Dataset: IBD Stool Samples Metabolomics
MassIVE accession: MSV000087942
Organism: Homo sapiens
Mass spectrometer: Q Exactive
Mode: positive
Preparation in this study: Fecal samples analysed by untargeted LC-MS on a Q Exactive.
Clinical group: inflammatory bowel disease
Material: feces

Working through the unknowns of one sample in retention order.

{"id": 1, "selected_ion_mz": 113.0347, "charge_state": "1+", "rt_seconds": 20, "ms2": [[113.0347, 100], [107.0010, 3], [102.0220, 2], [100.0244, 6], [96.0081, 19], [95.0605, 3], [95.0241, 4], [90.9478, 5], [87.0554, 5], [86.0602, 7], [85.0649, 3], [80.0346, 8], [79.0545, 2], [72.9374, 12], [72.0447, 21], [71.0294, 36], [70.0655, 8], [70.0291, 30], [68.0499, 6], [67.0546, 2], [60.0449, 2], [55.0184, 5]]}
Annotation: Ion formula C4H5N2O2+; adduct and structure open.

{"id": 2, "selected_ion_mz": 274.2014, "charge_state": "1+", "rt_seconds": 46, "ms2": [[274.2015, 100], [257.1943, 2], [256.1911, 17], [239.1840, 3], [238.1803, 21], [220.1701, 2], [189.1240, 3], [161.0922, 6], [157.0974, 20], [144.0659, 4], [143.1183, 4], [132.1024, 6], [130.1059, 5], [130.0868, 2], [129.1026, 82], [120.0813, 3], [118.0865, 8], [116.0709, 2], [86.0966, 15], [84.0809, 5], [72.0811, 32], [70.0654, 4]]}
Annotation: Tentative composition C14H28NO4+.

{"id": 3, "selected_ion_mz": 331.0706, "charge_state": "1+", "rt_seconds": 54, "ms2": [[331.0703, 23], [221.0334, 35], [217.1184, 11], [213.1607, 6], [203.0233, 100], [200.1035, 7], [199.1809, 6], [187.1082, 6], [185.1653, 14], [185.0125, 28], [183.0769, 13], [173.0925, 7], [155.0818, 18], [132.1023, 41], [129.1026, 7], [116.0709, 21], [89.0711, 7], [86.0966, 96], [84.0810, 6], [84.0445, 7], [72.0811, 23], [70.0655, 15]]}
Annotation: Ranked ion formulas (unconfirmed): C11H15N4O6S+ (82% of fragment height). Precursor loses C6H10O4 to 185.0125. Fragments with one fitting formula: 173.0925 C7H13N2O3+, 155.0818 C7H11N2O2+, 129.1026 C6H13N2O+, 116.0709 C5H10NO2+, 89.0711 C3H9N2O+, 86.0966 C5H12N+, 84.0810 C5H10N+, 84.0445 C4H6NO+, 72.0811 C4H10N+, 70.0655 C4H8N+.

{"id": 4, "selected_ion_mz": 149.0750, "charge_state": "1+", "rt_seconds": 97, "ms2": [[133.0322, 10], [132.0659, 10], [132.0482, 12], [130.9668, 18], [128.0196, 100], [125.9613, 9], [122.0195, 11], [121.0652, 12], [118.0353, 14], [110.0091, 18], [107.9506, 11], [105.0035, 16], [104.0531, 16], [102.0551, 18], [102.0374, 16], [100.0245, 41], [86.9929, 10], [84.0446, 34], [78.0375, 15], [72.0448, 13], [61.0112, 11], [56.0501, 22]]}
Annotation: Tentative composition C5H13N2OS+. This spectrum alone may not be enough to confirm it. Much of the strong signal is not assigned to this ion.

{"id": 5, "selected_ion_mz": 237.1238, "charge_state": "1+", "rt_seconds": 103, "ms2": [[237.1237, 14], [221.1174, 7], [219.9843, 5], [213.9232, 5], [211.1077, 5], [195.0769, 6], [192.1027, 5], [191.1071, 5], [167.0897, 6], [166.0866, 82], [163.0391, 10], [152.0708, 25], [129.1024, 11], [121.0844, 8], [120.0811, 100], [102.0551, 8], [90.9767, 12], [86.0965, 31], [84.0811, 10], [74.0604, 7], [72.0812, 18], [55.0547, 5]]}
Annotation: Tentatively Ala-phe, CC(N)C(=O)NC(Cc1ccccc1)C(=O)O or a related isomer (C12H16N2O3, [M+H]+). Likely class: Carboxylic acids and derivatives. Estimated probability 0.59.
Assigned peaks: 237.1237 C12H17N2O3+ (precursor); 211.1077 C10H15N2O3+ loss of C2H2; 195.0769 C9H11N2O3+ loss of C3H6; 192.1027 C11H14NO2+ loss of CH3NO; 166.0866 C9H12NO2+ loss of C3H5NO; 163.0391 C9H7O3+ loss of C3H10N2; 152.0708 C8H10NO2+ loss of C4H7NO; 129.1024 C6H13N2O+ loss of C6H4O2; 120.0811 C8H10N+ loss of C4H7NO3; 102.0551 C4H8NO2+ loss of C8H9NO; 86.0965 C5H12N+ loss of C7H5NO3; 84.0811 C5H10N+ loss of C7H7NO3; 74.0604 C3H8NO+ loss of C9H9NO2; 72.0812 C4H10N+ loss of C8H7NO3; 55.0547 C4H7+ loss of C8H10N2O3
Ranked candidates for C12H16N2O3 [M+H]+: Ala-phe, CC(N)C(=O)NC(Cc1ccccc1)C(=O)O: 43%; not listed: 57%

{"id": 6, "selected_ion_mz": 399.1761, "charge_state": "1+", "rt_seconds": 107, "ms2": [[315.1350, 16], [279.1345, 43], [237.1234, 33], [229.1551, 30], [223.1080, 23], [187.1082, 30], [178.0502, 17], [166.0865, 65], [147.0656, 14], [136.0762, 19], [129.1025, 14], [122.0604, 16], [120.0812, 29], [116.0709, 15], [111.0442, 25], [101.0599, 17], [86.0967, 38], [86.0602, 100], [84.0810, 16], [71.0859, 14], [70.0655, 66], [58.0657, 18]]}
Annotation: Ion C18H27N2O8+, likely [M+H]+ of C18H26N2O8; structure open. Estimated probability 0.83.
Assigned peaks: 315.1350 C17H19N2O4+ loss of CH8O4; 279.1345 C14H19N2O4+ loss of C4H8O4; 237.1234 C12H17N2O3+ loss of C6H10O5; 229.1551 C11H21N2O3+ loss of C7H6O5; 223.1080 C11H15N2O3+ loss of C7H12O5; 187.1082 C8H15N2O3+; 178.0502 C9H8NO3+; 166.0865 C9H12NO2+; 147.0656 C6H11O4+; 136.0762 C8H10NO+; 129.1025 C6H13N2O+; 122.0604 C7H8NO+; 120.0812 C8H10N+; 116.0709 C5H10NO2+; 111.0442 C6H7O2+; 101.0599 C5H9O2+; 86.0967 C5H12N+; 86.0602 C4H8NO+; 84.0810 C5H10N+; 71.0859 C5H11+; 70.0655 C4H8N+; 58.0657 C3H8N+
Ranked candidates for C18H26N2O8 [M+H]+: CC(NC1OC(CO)C(O)C(O)C1O)C(=O)NC(Cc1ccccc1)C(=O)O (in silico): 12%; not listed: 88%

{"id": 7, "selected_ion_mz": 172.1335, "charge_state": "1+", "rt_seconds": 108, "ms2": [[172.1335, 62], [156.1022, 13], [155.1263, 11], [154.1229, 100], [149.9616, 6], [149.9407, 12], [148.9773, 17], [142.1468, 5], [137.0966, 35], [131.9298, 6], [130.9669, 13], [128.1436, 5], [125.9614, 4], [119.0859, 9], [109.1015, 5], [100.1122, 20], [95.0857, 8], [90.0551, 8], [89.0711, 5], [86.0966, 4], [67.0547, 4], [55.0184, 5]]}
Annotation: [M+H]+ of C9H17NO2; best candidate, uncertain: gabapentin, NCC1(CC(=O)O)CCCCC1. Estimated probability 0.56.
Assigned peaks: 172.1335 C9H18NO2+ (precursor); 156.1022 C8H14NO2+ loss of CH4; 154.1229 C9H16NO+ loss of H2O; 137.0966 C9H13O+ loss of H2O + NH3; 128.1436 C8H18N+ loss of CO2; 119.0859 C9H11+ loss of 2 H2O + NH3; 109.1015 C8H13+ loss of CH5NO2; 100.1122 C6H14N+ loss of C3H4O2; 95.0857 C7H11+ loss of C2H7NO2; 90.0551 C3H8NO2+ loss of C6H10; 86.0966 C5H12N+ loss of C4H6O2; 55.0184 C3H3O+ loss of C6H15NO
Ranked candidates for C9H17NO2 [M+H]+: gabapentin, NCC1(CC(=O)O)CCCCC1: 56%; not listed: 44%

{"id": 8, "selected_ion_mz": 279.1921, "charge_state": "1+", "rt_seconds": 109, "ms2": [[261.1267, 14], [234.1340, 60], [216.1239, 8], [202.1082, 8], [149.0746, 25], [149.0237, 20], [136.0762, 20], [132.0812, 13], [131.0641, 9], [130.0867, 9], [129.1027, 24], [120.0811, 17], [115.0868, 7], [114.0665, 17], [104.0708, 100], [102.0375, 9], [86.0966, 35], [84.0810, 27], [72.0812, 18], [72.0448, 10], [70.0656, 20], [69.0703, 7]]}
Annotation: Ranked ion formulas (unconfirmed): C12H27N2O5+ (79% of fragment height). Precursor loses C2H7N to 234.1340. Fragments with one fitting formula: 130.0867 C6H12NO2+, 129.1027 C6H13N2O+, 115.0868 C5H11N2O+, 114.0665 C4H8N3O+, 104.0708 C4H10NO2+, 86.0966 C5H12N+, 84.0810 C5H10N+, 72.0812 C4H10N+, 72.0448 C3H6NO+, 70.0656 C4H8N+, 69.0703 C5H9+.

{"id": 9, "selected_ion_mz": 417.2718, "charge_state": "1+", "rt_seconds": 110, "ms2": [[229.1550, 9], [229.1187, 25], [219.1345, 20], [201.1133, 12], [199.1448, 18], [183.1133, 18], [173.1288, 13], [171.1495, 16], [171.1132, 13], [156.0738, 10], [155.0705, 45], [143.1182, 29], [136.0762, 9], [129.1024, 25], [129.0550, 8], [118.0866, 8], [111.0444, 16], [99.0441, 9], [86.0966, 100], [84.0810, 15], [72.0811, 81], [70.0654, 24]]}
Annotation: Ranked ion formulas (unconfirmed): C19H37N4O6+ (97% of fragment height). Fragments with one fitting formula: 173.1288 C8H17N2O2+, 171.1495 C9H19N2O+, 171.1132 C8H15N2O2+, 155.0705 C8H11O3+, 143.1182 C7H15N2O+, 136.0762 C8H10NO+, 129.1024 C6H13N2O+, 129.0550 C6H9O3+, 118.0866 C5H12NO2+, 111.0444 C6H7O2+, 99.0441 C5H7O2+, 86.0966 C5H12N+, 84.0810 C5H10N+, 72.0811 C4H10N+, 70.0654 C4H8N+.

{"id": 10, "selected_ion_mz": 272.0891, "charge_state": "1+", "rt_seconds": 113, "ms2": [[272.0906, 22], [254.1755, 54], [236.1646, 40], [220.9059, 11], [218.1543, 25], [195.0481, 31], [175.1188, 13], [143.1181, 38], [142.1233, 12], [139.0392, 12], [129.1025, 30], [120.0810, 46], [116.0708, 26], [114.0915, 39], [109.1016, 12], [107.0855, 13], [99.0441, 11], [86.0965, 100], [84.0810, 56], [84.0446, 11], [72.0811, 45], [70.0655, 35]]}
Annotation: Tentative composition C13H15NNaO4+. Another ion of the same compound would help confirm this. Estimated probability 0.87.
Assigned peaks: 272.0906 C13H15NNaO4+ (precursor); 139.0392 C7H7O3+ loss of C6H8NNaO; 120.0810 C8H10N+ loss of C5H5NaO4; 116.0708 C5H10NO2+ loss of C8H5NaO2; 114.0915 C6H12NO+ loss of C7H3NaO3; 109.1016 C8H13+ loss of C5H2NNaO4; 107.0855 C8H11+ loss of C5H4NNaO4; 99.0441 C5H7O2+ loss of C8H8NNaO2; 86.0965 C5H12N+ loss of C8H3NaO4; 84.0810 C5H10N+ loss of C8H5NaO4; 84.0446 C4H6NO+ loss of C9H9NaO3; 72.0811 C4H10N+; 70.0655 C4H8N+

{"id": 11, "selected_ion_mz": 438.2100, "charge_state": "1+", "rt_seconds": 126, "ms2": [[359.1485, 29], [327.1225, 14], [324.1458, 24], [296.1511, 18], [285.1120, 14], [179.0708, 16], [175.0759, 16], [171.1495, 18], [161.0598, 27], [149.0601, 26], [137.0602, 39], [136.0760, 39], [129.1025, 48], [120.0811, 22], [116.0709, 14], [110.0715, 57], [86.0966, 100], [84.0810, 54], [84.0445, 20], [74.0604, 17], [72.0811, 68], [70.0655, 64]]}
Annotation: Ranked ion formulas (unconfirmed): C18H28N7O6+ (100% of fragment height). Fragments with one fitting formula: 171.1495 C9H19N2O+, 137.0602 C8H9O2+, 136.0760 C8H10NO+, 129.1025 C6H13N2O+, 120.0811 C8H10N+, 116.0709 C5H10NO2+, 110.0715 C5H8N3+, 86.0966 C5H12N+, 84.0810 C5H10N+, 84.0445 C4H6NO+, 74.0604 C3H8NO+, 72.0811 C4H10N+, 70.0655 C4H8N+.

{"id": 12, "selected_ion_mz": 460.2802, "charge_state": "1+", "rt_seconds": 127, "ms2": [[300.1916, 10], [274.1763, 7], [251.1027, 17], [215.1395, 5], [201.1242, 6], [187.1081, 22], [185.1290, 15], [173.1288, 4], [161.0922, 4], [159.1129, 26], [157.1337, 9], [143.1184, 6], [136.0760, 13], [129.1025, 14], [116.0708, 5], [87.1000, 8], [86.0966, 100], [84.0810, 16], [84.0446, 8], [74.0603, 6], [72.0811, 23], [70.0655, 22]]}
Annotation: Ranked ion formulas (unconfirmed): C25H38N3O5+ (96% of fragment height). Fragments with one fitting formula: 159.1129 C7H15N2O2+, 157.1337 C8H17N2O+, 143.1184 C7H15N2O+, 136.0760 C8H10NO+, 129.1025 C6H13N2O+, 86.0966 C5H12N+, 84.0810 C5H10N+, 84.0446 C4H6NO+, 74.0603 C3H8NO+, 72.0811 C4H10N+, 70.0655 C4H8N+.

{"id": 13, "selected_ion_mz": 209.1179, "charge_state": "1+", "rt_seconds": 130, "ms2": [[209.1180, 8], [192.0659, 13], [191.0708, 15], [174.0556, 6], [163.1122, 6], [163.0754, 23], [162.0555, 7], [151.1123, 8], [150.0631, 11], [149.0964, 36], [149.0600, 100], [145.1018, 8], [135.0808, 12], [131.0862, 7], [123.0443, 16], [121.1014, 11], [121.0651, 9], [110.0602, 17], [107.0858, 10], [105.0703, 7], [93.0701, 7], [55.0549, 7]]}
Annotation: Ion C12H17O3+, likely [M+H]+ of C12H16O3; structure open. Estimated probability 0.73.
Assigned peaks: 209.1180 C12H17O3+ (precursor); 163.1122 C11H15O+ loss of CH2O2; 163.0754 C10H11O2+ loss of C2H6O; 151.1123 C10H15O+ loss of C2H2O2; 149.0964 C10H13O+ loss of C2H4O2; 149.0600 C9H9O2+ loss of C3H8O; 145.1018 C11H13+ loss of CH2O2 + H2O; 135.0808 C9H11O+ loss of C3H6O2; 131.0862 C10H11+ loss of C2H6O3; 123.0443 C7H7O2+ loss of C5H10O; 121.1014 C9H13+ loss of C3H4O3; 121.0651 C8H9O+ loss of C4H8O2; 107.0858 C8H11+ loss of C4H6O3; 105.0703 C8H9+ loss of C4H8O3; 93.0701 C7H9+ loss of C5H8O3; 55.0549 C4H7+ loss of C8H10O3

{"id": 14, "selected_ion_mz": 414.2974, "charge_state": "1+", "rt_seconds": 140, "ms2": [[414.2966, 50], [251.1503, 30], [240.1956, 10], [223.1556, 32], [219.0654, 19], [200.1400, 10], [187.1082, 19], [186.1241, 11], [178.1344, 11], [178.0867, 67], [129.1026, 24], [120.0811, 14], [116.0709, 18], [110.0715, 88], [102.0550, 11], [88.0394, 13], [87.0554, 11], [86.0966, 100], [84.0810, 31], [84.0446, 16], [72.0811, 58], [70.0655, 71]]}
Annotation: Ranked ion formulas (unconfirmed): C21H40N3O5+ (89% of fragment height). Fragments with one fitting formula: 129.1026 C6H13N2O+, 120.0811 C8H10N+, 116.0709 C5H10NO2+, 110.0715 C5H8N3+, 102.0550 C4H8NO2+, 88.0394 C3H6NO2+, 87.0554 C3H7N2O+, 86.0966 C5H12N+, 84.0810 C5H10N+, 84.0446 C4H6NO+, 72.0811 C4H10N+, 70.0655 C4H8N+.

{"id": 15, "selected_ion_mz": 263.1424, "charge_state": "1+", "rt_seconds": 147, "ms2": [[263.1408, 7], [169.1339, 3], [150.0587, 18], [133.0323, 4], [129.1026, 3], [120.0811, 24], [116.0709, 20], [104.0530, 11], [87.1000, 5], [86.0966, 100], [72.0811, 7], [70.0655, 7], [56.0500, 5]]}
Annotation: Ion C11H23N2O3S+, likely [M+H]+ of C11H22N2O3S; structure open. Likely class: Carboxylic acids and derivatives. Estimated probability 0.93.
Assigned peaks: 263.1408 C11H23N2O3S+ (precursor); 150.0587 C5H12NO2S+ loss of C6H11NO; 120.0811 C8H10N+ loss of C3H13NO3S; 116.0709 C5H10NO2+ loss of C6H13NOS; 104.0530 C4H10NS+ loss of C7H13NO3; 86.0966 C5H12N+ loss of C6H11NO3S; 72.0811 C4H10N+ loss of C7H13NO3S; 70.0655 C4H8N+ loss of C7H15NO3S; 56.0500 C3H6N+
Ranked candidates for C11H22N2O3S [M+H]+: Leu-met, CSCCC(NC(=O)C(N)CC(C)C)C(=O)O: 17%; H-Ile-Met-OH, CCC(C)C(N)C(=O)NC(CCSC)C(=O)O: 7%; not listed: 76%

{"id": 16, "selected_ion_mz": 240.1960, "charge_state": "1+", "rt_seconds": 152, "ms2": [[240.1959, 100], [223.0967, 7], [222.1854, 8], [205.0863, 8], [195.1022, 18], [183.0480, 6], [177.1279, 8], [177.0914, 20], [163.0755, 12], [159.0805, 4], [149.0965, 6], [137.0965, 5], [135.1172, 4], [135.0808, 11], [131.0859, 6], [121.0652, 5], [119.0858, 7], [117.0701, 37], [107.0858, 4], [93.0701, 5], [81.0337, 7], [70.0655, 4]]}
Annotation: Tentative composition C14H26NO2+. Estimated probability 0.82.
Assigned peaks: 240.1959 C14H26NO2+ (precursor); 222.1854 C14H24NO+ loss of H2O; 177.1279 C12H17O+ loss of C2H9NO; 137.0965 C9H13O+ loss of C5H13NO; 135.1172 C10H15+ loss of C4H11NO2; 131.0859 C10H11+ loss of C4H15NO2; 121.0652 C8H9O+ loss of C6H17NO; 119.0858 C9H11+ loss of C5H15NO2; 117.0701 C9H9+ loss of C5H17NO2; 107.0858 C8H11+ loss of C6H15NO2; 93.0701 C7H9+ loss of C7H17NO2; 81.0337 C5H5O+ loss of C9H21NO; 70.0655 C4H8N+ loss of C10H18O2

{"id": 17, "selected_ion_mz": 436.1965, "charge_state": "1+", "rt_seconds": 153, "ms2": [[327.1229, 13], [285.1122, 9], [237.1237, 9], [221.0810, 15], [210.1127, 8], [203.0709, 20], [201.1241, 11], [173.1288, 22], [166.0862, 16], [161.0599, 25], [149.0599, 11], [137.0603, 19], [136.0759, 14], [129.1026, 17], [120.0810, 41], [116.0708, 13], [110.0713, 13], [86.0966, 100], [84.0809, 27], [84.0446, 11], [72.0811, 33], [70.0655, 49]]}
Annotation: Ranked ion formulas (unconfirmed): C21H27N5NaO4+ (100% of fragment height). Fragments with one fitting formula: 173.1288 C8H17N2O2+, 137.0603 C8H9O2+, 136.0759 C8H10NO+, 129.1026 C6H13N2O+, 120.0810 C8H10N+, 116.0708 C5H10NO2+, 110.0713 C5H8N3+, 86.0966 C5H12N+, 84.0809 C5H10N+, 84.0446 C4H6NO+, 72.0811 C4H10N+, 70.0655 C4H8N+.

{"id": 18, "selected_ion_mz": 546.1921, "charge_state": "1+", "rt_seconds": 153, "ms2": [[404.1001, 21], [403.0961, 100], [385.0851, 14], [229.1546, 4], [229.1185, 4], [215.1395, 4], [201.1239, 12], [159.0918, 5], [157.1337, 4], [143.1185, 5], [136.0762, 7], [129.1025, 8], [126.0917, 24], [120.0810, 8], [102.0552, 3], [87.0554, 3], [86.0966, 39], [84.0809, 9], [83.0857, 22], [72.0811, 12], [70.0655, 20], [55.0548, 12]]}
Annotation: Fragments with one fitting formula: 159.0918 C10H11N2+, 136.0762 C8H10NO+, 129.1025 C6H13N2O+, 126.0917 C7H12NO+, 120.0810 C8H10N+, 86.0966 C5H12N+, 84.0809 C5H10N+, 83.0857 C6H11+, 72.0811 C4H10N+, 70.0655 C4H8N+, 55.0548 C4H7+.

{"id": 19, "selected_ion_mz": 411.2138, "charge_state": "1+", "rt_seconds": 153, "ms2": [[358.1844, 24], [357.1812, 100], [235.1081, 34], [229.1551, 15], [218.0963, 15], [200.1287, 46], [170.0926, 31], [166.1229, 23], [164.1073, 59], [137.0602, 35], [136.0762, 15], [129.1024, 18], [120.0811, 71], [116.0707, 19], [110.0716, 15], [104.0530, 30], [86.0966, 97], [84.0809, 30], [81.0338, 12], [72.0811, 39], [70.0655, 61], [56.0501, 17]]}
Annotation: Ion C20H31N2O7+, likely [M+H]+ of C20H30N2O7; structure open. Estimated probability 0.72.
Assigned peaks: 357.1812 C20H25N2O4+ loss of 3 H2O; 235.1081 C12H15N2O3+ loss of C8H16O4; 229.1551 C11H21N2O3+ loss of C9H10O4; 218.0963 C16H12N+ loss of C4H19NO7; 200.1287 C10H18NO3+; 166.1229 C10H16NO+; 164.1073 C10H14NO+; 137.0602 C8H9O2+; 136.0762 C8H10NO+; 129.1024 C6H13N2O+; 120.0811 C8H10N+; 116.0707 C5H10NO2+; 86.0966 C5H12N+; 84.0809 C5H10N+; 81.0338 C5H5O+; 72.0811 C4H10N+; 70.0655 C4H8N+; 56.0501 C3H6N+

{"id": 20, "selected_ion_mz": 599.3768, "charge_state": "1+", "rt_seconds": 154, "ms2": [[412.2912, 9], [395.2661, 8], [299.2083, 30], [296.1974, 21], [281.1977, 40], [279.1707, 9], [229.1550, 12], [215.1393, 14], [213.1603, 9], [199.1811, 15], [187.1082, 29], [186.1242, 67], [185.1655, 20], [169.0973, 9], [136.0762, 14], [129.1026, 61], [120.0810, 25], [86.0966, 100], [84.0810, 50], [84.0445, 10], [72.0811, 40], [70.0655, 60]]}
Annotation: Tentative composition C28H51N6O8+. Estimated probability 0.55.
Assigned peaks: 299.2083 C14H27N4O3+; 296.1974 C15H26N3O3+; 281.1977 C14H25N4O2+; 279.1707 C15H23N2O3+; 229.1550 C11H21N2O3+; 215.1393 C10H19N2O3+; 213.1603 C11H21N2O2+; 199.1811 C11H23N2O+; 187.1082 C8H15N2O3+; 186.1242 C8H16N3O2+; 185.1655 C10H21N2O+; 169.0973 C8H13N2O2+; 136.0762 C8H10NO+; 129.1026 C6H13N2O+; 120.0810 C8H10N+; 86.0966 C5H12N+; 84.0810 C5H10N+; 84.0445 C4H6NO+; 72.0811 C4H10N+; 70.0655 C4H8N+

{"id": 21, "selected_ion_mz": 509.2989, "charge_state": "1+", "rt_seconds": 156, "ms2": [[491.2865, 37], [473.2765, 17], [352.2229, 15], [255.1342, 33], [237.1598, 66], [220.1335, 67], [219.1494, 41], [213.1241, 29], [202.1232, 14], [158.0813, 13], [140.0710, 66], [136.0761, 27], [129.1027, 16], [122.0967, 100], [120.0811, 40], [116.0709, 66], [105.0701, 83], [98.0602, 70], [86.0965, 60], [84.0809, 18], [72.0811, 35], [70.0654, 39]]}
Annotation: Ranked ion formulas (unconfirmed): C25H41N4O7+ (100% of fragment height). Fragments with one fitting formula: 158.0813 C7H12NO3+, 140.0710 C7H10NO2+, 136.0761 C8H10NO+, 129.1027 C6H13N2O+, 122.0967 C8H12N+, 120.0811 C8H10N+, 116.0709 C5H10NO2+, 105.0701 C8H9+, 98.0602 C5H8NO+, 86.0965 C5H12N+, 84.0809 C5H10N+, 72.0811 C4H10N+, 70.0654 C4H8N+.

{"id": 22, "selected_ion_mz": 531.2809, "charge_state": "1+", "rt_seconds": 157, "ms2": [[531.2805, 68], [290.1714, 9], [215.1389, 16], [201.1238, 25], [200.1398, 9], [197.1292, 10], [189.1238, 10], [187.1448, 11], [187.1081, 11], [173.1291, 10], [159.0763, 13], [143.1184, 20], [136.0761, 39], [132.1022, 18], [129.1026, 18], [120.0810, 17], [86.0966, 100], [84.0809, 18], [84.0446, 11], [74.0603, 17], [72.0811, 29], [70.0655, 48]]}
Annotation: Fragments with one fitting formula: 173.1291 C8H17N2O2+, 159.0763 C6H11N2O3+, 143.1184 C7H15N2O+, 136.0761 C8H10NO+, 132.1022 C6H14NO2+, 129.1026 C6H13N2O+, 120.0810 C8H10N+, 86.0966 C5H12N+, 84.0809 C5H10N+, 84.0446 C4H6NO+, 74.0603 C3H8NO+, 72.0811 C4H10N+, 70.0655 C4H8N+.
